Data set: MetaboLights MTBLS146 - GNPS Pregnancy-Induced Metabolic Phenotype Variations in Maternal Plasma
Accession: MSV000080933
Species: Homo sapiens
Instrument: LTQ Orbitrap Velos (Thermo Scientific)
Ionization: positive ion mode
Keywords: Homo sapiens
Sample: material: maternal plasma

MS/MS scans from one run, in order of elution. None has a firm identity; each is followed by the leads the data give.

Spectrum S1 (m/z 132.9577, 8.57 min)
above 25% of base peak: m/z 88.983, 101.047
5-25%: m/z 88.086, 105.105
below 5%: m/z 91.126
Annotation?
Likely inorganic or metal-containing ion. This scan alone may not settle the call.

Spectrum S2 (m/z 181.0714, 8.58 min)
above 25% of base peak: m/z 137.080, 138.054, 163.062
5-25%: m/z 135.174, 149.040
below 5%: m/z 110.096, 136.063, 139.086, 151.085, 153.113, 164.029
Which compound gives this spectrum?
Ion formula probably C7H9N4O2+. This scan alone may not settle the call.

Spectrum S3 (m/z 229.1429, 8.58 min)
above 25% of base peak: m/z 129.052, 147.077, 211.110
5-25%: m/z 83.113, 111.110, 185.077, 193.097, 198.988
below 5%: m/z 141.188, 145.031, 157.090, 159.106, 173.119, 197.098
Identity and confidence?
Ion formula probably C12H21O4+. This scan alone may not settle the call. Some main peaks are unassigned, so the spectrum may be mixed.

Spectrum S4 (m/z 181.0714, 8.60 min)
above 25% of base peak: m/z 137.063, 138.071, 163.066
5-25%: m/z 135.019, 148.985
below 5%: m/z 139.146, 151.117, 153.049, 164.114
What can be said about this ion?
Ion formula probably C7H9N4O2+. This scan alone may not settle the call. Some main peaks are unassigned, so the spectrum may be mixed.

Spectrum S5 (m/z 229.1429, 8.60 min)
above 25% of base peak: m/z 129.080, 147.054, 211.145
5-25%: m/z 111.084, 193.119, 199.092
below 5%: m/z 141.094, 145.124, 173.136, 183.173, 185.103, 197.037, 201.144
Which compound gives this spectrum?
Ion formula probably C12H21O4+. This scan alone may not settle the call. Some main peaks are unassigned, so the spectrum may be mixed.

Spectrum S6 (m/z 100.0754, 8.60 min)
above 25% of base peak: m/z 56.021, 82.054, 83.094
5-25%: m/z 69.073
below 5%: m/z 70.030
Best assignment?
Ion formula probably C5H10NO+. Some main peaks are unassigned, so the spectrum may be mixed.

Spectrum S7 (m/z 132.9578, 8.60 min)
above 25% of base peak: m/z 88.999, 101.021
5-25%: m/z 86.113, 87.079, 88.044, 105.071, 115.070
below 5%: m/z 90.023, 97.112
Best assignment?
Likely inorganic or metal-containing ion. This scan alone may not settle the call.

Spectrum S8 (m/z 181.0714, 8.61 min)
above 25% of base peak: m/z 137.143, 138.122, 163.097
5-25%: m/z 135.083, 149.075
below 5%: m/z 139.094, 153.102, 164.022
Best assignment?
Ion formula C7H9N4O2+; adduct and structure open. This scan alone may not settle the call. Some main peaks are unassigned, so the spectrum may be mixed.

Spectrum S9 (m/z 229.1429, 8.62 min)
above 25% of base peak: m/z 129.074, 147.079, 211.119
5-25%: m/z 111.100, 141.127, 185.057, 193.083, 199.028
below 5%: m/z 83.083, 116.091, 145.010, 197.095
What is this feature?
Ion formula probably C12H21O4+. This scan alone may not settle the call. Some main peaks are unassigned, so the spectrum may be mixed.

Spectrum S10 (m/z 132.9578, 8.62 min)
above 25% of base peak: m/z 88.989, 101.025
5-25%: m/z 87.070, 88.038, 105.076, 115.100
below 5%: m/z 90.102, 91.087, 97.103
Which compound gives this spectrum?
Likely inorganic or metal-containing ion. This scan alone may not settle the call.

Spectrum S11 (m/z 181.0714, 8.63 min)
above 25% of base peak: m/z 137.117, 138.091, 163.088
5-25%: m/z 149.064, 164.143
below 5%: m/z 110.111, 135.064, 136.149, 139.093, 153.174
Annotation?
Ion formula C7H9N4O2+; adduct and structure open. This scan alone may not settle the call. Some main peaks are unassigned, so the spectrum may be mixed.

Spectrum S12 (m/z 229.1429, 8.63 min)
above 25% of base peak: m/z 129.078, 147.027, 211.132 [C12H19O3+ (H2O lost)]
5-25%: m/z 111.084, 193.116, 199.052
below 5%: m/z 116.110, 145.110, 185.170, 197.072
Identity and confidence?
Ion formula probably C12H21O4+. This scan alone may not settle the call.

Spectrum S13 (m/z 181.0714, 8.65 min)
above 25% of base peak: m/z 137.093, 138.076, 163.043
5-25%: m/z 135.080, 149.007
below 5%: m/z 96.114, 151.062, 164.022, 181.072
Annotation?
Ion formula probably C7H9N4O2+. This scan alone may not settle the call. Some main peaks are unassigned, so the spectrum may be mixed.

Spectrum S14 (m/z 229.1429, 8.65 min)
above 25% of base peak: m/z 129.071 [C10H9+ (C2H12O4 lost)], 147.074, 211.132 [C12H19O3+ (H2O lost)]
5-25%: m/z 111.071, 193.125, 199.082
below 5%: m/z 116.139, 141.163, 145.110, 185.068, 197.098
Identity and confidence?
Ion formula probably C12H21O4+. This scan alone may not settle the call.

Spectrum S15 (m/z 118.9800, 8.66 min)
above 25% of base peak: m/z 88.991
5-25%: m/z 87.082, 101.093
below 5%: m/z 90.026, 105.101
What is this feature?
Likely inorganic or metal-containing ion. This scan alone may not settle the call.

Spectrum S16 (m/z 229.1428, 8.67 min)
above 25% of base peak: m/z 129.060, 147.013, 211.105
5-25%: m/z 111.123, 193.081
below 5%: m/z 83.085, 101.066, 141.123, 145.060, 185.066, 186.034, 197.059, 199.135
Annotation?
Ion formula probably C12H21O4+. This scan alone may not settle the call. Some main peaks are unassigned, so the spectrum may be mixed.

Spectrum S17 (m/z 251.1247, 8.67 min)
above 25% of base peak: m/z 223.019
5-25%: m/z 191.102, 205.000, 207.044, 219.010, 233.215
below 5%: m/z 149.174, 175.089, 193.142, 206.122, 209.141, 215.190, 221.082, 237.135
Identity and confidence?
Ion formula probably C12H20NaO4+. Another ion of the same compound would help confirm this. Some main peaks are unassigned, so the spectrum may be mixed.

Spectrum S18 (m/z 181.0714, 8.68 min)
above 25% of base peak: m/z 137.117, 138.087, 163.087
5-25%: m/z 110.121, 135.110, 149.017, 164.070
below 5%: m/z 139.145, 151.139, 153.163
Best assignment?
Ion formula C7H9N4O2+; adduct and structure open. This scan alone may not settle the call. Some main peaks are unassigned, so the spectrum may be mixed.

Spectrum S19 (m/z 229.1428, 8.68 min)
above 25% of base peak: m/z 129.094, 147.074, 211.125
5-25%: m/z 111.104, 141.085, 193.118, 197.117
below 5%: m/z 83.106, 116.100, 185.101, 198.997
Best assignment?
Ion formula probably C12H21O4+. This scan alone may not settle the call. Some main peaks are unassigned, so the spectrum may be mixed.
